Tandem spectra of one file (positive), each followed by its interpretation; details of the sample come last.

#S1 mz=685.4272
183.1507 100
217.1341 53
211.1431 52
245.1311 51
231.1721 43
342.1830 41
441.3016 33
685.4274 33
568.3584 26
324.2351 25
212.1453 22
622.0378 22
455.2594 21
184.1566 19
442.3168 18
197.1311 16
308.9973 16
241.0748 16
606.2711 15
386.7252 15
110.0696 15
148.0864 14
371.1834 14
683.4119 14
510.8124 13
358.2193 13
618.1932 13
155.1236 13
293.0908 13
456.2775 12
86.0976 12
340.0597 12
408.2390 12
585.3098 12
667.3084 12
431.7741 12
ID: Best ion formula, uncertain: C36H57N6O7+. Confidence 0.58. Observed at 3.3 min.
Peaks:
- 86.0976 C5H12N+
- 148.0864 C8H10N3+
- 183.1507 C10H19N2O+
- 211.1431 C9H17N5O+•
- 217.1341 C13H17N2O+
- 231.1721 C11H23N2O3+
- 241.0748 C14H11NO3+•
- 324.2351 C22H30NO+
- 342.1830 C19H24N3O3+
- 358.2193 C25H28NO+
- 441.3016 C28H41O4+
- 456.2775 C27H38NO5+
- 568.3584 C27H48N6O7+•
- 685.4274 C36H57N6O7+ (precursor)
Ranked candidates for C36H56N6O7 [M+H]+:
- 21% CCC(C)C(NC(=O)C(NC(=O)C1CCCN1C(=O)C(Cc1ccccc1)NC(=O)C1CCCN1)C(C)CC)C(=O)NC(C(=O)O)C(C)C
- 79% not listed

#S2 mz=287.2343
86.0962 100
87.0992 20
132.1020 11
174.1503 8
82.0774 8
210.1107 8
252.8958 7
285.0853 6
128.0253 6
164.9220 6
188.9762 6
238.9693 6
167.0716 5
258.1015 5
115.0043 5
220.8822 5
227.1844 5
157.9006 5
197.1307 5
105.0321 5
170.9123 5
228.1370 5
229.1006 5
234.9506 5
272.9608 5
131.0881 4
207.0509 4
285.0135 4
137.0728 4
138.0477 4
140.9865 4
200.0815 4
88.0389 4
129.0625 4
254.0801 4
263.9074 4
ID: Ion C15H31N2O3+, likely [M+H]+ of C15H30N2O3; structure open. Likely class: Carboxylic acids and derivatives. This scan alone may not settle the call. Confidence 0.78. Observed at 3.2 min.
Peaks:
- 86.0962 C5H12N+
- 88.0389 C3H6NO2+ loss of C12H25NO
- 132.1020 C6H14NO2+ loss of C9H17NO
- 174.1503 C9H20NO2+ loss of C6H11NO
Ranked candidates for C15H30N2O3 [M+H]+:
- 8% CCC(C)C(NC(=O)NC(C)CCCC(C)C)C(=O)O
- 3% 4-methyl-2-(octylcarbamoylamino)pentanoic acid, CCCCCCCCNC(=O)NC(CC(C)C)C(=O)O
- 3% 4-methyl-2-(octan-2-ylcarbamoylamino)pentanoic acid, CCCCCCC(C)NC(=O)NC(CC(C)C)C(=O)O
- 86% not listed

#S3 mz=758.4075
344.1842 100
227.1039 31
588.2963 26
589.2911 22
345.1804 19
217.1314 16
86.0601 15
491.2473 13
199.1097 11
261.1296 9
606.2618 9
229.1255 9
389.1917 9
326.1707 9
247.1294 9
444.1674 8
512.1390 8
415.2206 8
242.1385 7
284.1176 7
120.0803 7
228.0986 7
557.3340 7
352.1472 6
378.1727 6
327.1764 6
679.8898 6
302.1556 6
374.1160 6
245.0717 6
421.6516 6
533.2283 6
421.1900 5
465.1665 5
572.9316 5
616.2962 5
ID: Ion C37H56N7O10+, likely [M+H]+ of C37H55N7O10; structure open. This scan alone may not settle the call. Confidence 0.77. Observed at 2.8 min.
Peaks:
- 86.0601 C4H8NO+
- 120.0803 C8H10N+
- 242.1385 C12H20NO4+
- 245.0717 C16H9N2O+
- 247.1294 C10H19N2O5+
- 261.1296 C19H17O+
- 284.1176 C19H14N3+
- 444.1674 C23H26NO8+
- 465.1665 C25H25N2O7+
- 491.2473 C19H35N6O9+
- 533.2283 C25H33N4O9+
- 616.2962 C30H42N5O9+ loss of C7H14N2O
Ranked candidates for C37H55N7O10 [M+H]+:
- 11% CC(NC(=O)C(N)C(C)C)C(=O)N1CCCC1C(=O)NC(Cc1ccccc1)C(=O)N1CCCC1C(=O)NC(CCC(=O)O)C(=O)NC(C(=O)O)C(C)C (in silico)
- 89% not listed

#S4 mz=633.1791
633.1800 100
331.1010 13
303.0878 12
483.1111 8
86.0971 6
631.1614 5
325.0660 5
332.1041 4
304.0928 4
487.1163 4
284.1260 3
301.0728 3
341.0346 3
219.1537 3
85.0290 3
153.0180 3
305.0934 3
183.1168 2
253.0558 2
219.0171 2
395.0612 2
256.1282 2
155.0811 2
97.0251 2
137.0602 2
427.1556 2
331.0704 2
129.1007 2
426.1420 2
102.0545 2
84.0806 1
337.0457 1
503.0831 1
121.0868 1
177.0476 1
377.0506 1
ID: Fragments with one fitting formula: 121.0868 C5H13O3+, 102.0545 C4H8NO2+, 86.0971 C5H12N+, 85.0290 C4H5O2+, 84.0806 C5H10N+. Formula: undetermined. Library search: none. Observed at 2.8 min.

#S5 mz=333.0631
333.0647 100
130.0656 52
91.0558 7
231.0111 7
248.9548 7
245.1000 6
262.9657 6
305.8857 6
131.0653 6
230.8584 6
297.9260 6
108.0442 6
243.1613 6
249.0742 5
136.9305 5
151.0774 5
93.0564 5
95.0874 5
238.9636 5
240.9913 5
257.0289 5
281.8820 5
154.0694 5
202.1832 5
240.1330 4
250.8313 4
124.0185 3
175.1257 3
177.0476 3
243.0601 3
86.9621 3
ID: [M+Na]+ of C12H14N4O4S; best candidate, uncertain: Sulfadimethoxine, COc1cc(NS(=O)(=O)c2ccc(N)cc2)nc(OC)n1. Likely class: Benzene and substituted derivatives. This ion alone may not settle the call. Confidence 0.52. Observed at 3.4 min.
Peaks:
- 108.0442 C6H6NO+
- 130.0656 C9H8N+
- 154.0694 C8H12NS+ loss of C4H2N3NaO4
- 177.0476 C9H9N2S+ loss of C3H5N2NaO4
- 257.0289 C9H6N4NaO4+ loss of C3H8S
- 333.0647 C12H14N4NaO4S+ (precursor)

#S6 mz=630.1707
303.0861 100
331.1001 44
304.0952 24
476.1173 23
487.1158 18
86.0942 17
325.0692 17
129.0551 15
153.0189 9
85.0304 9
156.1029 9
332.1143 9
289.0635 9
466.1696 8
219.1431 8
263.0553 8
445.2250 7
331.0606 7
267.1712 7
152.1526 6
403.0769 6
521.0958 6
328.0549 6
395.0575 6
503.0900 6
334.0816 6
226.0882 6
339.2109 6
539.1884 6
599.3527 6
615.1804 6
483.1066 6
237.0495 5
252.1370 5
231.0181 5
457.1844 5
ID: Fragments with one fitting formula: 156.1029 C8H14NO2+. Formula candidates: C23H38NO15P2+ 0.17. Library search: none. Observed at 2.9 min.

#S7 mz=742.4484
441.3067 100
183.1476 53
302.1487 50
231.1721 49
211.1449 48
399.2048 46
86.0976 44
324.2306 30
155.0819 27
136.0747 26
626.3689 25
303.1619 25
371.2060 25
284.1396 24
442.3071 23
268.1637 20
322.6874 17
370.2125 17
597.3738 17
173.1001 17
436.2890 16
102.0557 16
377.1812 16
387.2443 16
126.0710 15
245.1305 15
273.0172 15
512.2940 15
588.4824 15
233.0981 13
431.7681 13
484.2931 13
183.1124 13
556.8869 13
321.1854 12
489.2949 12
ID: Best ion formula, uncertain: C38H60N7O8+. Confidence 0.58. Observed at 3.3 min.
Peaks:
- 86.0976 C5H12N+
- 102.0557 C4H8NO2+
- 136.0747 C6H8N4+•
- 155.0819 C7H11N2O2+
- 183.1124 C9H15N2O2+
- 211.1449 C11H19N2O2+
- 231.1721 C11H23N2O3+
- 233.0981 C17H13O+
- 245.1305 C14H17N2O2+
- 284.1396 C16H18N3O2+
- 321.1854 C22H25O2+
- 370.2125 C21H28N3O3+
- 436.2890 C17H38N7O6+
- 512.2940 C23H40N6O7+•
- 597.3738 C29H51N5O8+•
Ranked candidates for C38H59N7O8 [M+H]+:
- 22% CCC(C)C(NC(=O)C(NC(=O)C1CCCN1C(=O)C(Cc1ccccc1)NC(=O)C1CCCN1C(=O)CN)C(C)CC)C(=O)NC(C(=O)O)C(C)C
- 16% CCC(C)C(NC(=O)C1CCCN1C(=O)C(Cc1ccccc1)NC(=O)C1CCCN1C(=O)CN)C(=O)NC(CC(C)C)C(=O)NC(C(=O)O)C(C)C
- 62% not listed

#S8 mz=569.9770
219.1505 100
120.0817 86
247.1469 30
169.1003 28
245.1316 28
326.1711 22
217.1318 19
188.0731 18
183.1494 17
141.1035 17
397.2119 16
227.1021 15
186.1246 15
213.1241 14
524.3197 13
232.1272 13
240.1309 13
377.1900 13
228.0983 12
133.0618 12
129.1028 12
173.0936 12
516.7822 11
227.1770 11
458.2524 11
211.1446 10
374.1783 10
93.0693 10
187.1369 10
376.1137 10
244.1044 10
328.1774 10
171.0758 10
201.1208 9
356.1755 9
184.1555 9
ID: Fragments with one fitting formula: 141.1035 C7H13N2O+, 129.1028 C6H13N2O+, 120.0817 C8H10N+, 93.0693 C7H9+. Formula: undetermined. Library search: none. Observed at 2.7 min.

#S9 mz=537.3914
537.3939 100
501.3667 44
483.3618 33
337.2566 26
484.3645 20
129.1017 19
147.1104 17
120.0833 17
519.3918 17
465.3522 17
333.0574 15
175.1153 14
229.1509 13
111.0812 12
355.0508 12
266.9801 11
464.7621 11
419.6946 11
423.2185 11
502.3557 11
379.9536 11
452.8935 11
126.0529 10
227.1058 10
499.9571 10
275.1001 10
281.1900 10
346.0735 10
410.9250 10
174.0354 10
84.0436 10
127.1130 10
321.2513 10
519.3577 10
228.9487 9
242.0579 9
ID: Best ion formula, uncertain: C30H53N2O6+. This scan alone may not settle the call. Observed at 3.4 min.

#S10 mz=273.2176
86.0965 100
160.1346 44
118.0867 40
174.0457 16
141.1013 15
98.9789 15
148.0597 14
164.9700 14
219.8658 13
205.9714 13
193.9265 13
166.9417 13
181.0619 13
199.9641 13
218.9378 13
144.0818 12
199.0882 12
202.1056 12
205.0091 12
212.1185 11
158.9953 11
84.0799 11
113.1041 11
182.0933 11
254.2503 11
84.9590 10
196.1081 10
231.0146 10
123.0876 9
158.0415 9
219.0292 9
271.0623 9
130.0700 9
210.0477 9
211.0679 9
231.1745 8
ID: Ion C14H29N2O3+, likely [M+H]+ of C14H28N2O3; structure open. Much of the strong signal is not assigned to this ion. Observed at 3.0 min.

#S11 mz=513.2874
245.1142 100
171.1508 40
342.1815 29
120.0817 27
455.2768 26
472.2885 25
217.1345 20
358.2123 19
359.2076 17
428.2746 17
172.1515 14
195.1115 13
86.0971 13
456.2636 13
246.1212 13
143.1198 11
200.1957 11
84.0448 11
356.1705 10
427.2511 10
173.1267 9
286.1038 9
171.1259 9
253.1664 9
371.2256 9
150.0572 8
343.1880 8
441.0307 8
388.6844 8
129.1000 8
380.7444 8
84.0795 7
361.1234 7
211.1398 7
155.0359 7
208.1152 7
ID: Fragments with one fitting formula: 120.0817 C8H10N+, 86.0971 C5H12N+, 84.0448 C4H6NO+. Formula: undetermined. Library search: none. Observed at 2.9 min.

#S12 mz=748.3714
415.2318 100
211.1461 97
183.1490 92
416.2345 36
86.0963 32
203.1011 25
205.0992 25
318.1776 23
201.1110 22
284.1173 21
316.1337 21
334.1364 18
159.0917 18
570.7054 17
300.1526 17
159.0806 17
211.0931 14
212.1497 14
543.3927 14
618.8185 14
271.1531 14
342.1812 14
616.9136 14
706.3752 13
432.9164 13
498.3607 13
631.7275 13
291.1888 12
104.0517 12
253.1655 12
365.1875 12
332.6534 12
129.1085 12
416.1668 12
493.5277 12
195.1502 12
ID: Best ion formula, uncertain: C35H54N7O9S+. Confidence 0.58. Observed at 3.0 min.
Peaks:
- 86.0963 C5H12N+
- 159.0806 C11H11O+
- 159.0917 C10H11N2+
- 183.1490 C10H19N2O+
- 195.1502 C11H19N2O+
- 291.1888 C17H27N2S+
- 318.1776 C12H24N5O5+
- 543.3927 C31H51N4O4+
- 706.3752 C34H54N6O8S+•
Ranked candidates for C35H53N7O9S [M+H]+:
- 22% CSCCC(NC(=O)C(NC(=O)C(N)C(C)O)C(C)O)C(=O)N1CCCC1C(=O)NC(CC(C)C)C(=O)NC(Cc1c[nH]c2ccccc12)C(=O)O
- 3% CCC(C)C(N)C(=O)N1CCCC1C(=O)NC(CCSC)C(=O)NC(Cc1c[nH]c2ccccc12)C(=O)NC(C(=O)NC(C(=O)O)C(C)O)C(C)O (in silico)
- 75% not listed

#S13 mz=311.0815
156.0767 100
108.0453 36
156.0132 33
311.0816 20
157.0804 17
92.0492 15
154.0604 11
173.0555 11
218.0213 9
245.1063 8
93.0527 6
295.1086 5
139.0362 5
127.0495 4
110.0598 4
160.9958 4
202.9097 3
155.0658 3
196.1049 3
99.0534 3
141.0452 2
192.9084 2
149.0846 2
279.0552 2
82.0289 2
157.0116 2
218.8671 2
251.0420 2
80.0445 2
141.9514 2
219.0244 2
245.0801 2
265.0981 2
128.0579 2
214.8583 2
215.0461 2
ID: [M+H]+ of C12H14N4O4S, probably Sulfadimethoxine, COc1cc(NS(=O)(=O)c2ccc(N)cc2)nc(OC)n1. Likely class: Benzene and substituted derivatives. Confidence 0.76. Observed at 3.4 min.
Peaks:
- 92.0492 C6H6N+ (piece *c1ccc(N)cc1)
- 108.0453 C6H6NO+
- 110.0598 C6H8NO+
- 156.0767 C6H10N3O2+ (piece *Nc1cc(OC)nc(OC)n1)
- 173.0555 C6H9N2O4+ loss of C6H6N2S
- 311.0816 C12H15N4O4S+ (precursor)
Ranked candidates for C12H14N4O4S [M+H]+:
- 76% Sulfadimethoxine, COc1cc(NS(=O)(=O)c2ccc(N)cc2)nc(OC)n1
- 9% sulphamoprine, COc1cc(OC)nc(NS(=O)(=O)c2ccc(N)cc2)n1
- 5% Sulfadoxine, COc1ncnc(NS(=O)(=O)c2ccc(N)cc2)c1OC
- 10% not listed

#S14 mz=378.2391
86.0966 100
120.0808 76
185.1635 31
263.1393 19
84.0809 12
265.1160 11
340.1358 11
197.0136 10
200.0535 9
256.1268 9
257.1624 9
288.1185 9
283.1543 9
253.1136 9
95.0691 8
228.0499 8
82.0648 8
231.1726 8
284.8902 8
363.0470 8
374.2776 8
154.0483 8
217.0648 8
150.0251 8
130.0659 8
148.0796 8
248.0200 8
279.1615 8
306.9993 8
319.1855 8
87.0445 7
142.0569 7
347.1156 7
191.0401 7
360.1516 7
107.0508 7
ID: Ion C20H32N3O4+, likely [M+H]+ of C20H31N3O4; structure open. Confidence 0.80. Observed at 2.7 min.
Peaks:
- 82.0648 C5H8N+
- 84.0809 C5H10N+
- 86.0966 C5H12N+
- 87.0445 C4H7O2+
- 120.0808 C8H10N+
- 130.0659 C9H8N+
- 263.1393 C14H19N2O3+ loss of C6H13NO
- 279.1615 C16H23O4+ loss of C4H9N3
Ranked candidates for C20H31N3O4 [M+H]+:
- 7% Ile-Val-Phe, CCC(C)C(N)C(=O)NC(C(=O)NC(Cc1ccccc1)C(=O)O)C(C)C
- 6% Leu-Val-Phe, CC(C)CC(N)C(=O)NC(C(=O)NC(Cc1ccccc1)C(=O)O)C(C)C
- 5% Val-Ile-Phe, CCC(C)C(NC(=O)C(N)C(C)C)C(=O)NC(Cc1ccccc1)C(=O)O
- 82% not listed

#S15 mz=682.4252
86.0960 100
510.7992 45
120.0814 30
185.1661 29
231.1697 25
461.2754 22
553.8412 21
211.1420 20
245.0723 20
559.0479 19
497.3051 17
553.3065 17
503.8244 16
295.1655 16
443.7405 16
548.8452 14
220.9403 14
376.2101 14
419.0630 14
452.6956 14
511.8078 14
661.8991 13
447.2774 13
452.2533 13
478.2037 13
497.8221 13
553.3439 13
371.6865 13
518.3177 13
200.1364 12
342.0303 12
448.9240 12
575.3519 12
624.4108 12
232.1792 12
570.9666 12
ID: Fragments with one fitting formula: 120.0814 C8H10N+, 86.0960 C5H12N+. Formula: undetermined. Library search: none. Observed at 3.2 min.

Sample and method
Source: Bifidobacterium longum
Instrument: maXis
Method: polar C18 reverse phase, positive ESI, maXis Q-ToF
Medium: fecal culture medium with bile salts
Time: 72 h anaerobic incubation
Strain: Bifidobacterium longum subsp. longum 1_6B
Material: bacterial culture
Extract: methanol
Project: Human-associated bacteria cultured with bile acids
